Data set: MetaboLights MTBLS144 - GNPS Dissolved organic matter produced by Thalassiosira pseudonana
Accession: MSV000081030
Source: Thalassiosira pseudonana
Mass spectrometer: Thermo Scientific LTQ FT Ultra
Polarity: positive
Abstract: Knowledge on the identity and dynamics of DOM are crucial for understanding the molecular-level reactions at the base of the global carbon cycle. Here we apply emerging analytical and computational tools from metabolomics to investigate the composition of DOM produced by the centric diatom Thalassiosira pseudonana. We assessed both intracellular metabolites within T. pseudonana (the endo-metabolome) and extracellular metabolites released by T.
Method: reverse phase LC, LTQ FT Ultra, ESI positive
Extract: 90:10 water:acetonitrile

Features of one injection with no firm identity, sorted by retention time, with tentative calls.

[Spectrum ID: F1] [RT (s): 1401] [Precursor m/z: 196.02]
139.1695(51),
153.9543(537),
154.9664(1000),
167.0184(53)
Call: Reads as inorganic or metal-containing ion. This scan alone may not settle the call. (p = 0.78)

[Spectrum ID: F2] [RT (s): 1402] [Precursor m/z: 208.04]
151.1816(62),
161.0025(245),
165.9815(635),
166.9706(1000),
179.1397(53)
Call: Reads as inorganic or metal-containing ion. This scan alone may not settle the call. (p = 0.78)

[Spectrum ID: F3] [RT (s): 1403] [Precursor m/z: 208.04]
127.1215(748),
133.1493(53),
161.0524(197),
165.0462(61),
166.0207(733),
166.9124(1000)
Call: Reads as inorganic or metal-containing ion. This scan alone may not settle the call. (p = 0.78)

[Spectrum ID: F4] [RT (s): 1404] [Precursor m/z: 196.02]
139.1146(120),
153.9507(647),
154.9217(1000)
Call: Reads as inorganic or metal-containing ion. This scan alone may not settle the call. (p = 0.78)

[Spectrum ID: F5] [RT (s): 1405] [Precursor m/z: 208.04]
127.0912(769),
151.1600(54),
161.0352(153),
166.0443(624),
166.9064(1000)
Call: Reads as inorganic or metal-containing ion. This scan alone may not settle the call. (p = 0.78)

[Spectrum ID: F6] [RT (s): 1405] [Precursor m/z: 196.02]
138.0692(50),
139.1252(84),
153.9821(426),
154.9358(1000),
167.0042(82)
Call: Reads as inorganic or metal-containing ion. This scan alone may not settle the call. (p = 0.78)

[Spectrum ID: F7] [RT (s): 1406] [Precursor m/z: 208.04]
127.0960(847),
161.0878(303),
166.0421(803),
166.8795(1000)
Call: Reads as inorganic or metal-containing ion. This scan alone may not settle the call. (p = 0.76)

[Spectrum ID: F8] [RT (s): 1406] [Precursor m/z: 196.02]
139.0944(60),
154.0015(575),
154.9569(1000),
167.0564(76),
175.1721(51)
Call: Reads as inorganic or metal-containing ion. This scan alone may not settle the call. (p = 0.78)

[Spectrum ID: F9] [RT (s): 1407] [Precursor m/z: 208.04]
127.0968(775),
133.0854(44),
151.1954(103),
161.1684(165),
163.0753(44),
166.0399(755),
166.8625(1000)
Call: Reads as inorganic or metal-containing ion. This scan alone may not settle the call. (p = 0.78)

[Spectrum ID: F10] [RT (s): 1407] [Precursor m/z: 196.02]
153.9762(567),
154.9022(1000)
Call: Reads as inorganic or metal-containing ion. (p = 0.65)

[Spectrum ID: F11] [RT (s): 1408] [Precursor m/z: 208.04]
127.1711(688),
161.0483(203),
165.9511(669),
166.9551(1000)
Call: Reads as inorganic or metal-containing ion. This scan alone may not settle the call. (p = 0.78)

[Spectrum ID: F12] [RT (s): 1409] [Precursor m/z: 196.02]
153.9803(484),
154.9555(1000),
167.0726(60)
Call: Reads as inorganic or metal-containing ion. This scan alone may not settle the call. (p = 0.78)

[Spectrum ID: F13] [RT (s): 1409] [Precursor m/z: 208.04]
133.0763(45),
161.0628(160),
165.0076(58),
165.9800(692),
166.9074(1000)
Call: Reads as inorganic or metal-containing ion. This scan alone may not settle the call. (p = 0.78)

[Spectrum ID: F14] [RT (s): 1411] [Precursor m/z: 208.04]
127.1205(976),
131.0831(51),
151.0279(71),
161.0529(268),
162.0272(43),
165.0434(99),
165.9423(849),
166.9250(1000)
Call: Reads as inorganic or metal-containing ion. This scan alone may not settle the call. (p = 0.78)

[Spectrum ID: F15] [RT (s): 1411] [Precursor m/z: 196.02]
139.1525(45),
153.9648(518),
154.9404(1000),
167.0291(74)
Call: Reads as inorganic or metal-containing ion. This scan alone may not settle the call. (p = 0.78)

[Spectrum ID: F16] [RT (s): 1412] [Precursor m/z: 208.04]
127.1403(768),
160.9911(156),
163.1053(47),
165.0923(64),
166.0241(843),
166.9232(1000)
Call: Reads as inorganic or metal-containing ion. This scan alone may not settle the call. (p = 0.78)

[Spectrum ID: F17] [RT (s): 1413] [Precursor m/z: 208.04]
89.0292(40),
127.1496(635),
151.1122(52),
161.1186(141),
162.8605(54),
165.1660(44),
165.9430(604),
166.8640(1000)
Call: Reads as inorganic or metal-containing ion. (p = 0.80)

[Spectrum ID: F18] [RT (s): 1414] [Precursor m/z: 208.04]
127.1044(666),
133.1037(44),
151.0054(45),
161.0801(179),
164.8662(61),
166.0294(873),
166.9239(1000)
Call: Reads as inorganic or metal-containing ion. This scan alone may not settle the call. (p = 0.78)

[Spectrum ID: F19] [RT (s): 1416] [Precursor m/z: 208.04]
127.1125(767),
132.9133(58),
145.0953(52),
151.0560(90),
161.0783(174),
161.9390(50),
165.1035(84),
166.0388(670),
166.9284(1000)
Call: Reads as inorganic or metal-containing ion. This scan alone may not settle the call. (p = 0.78)
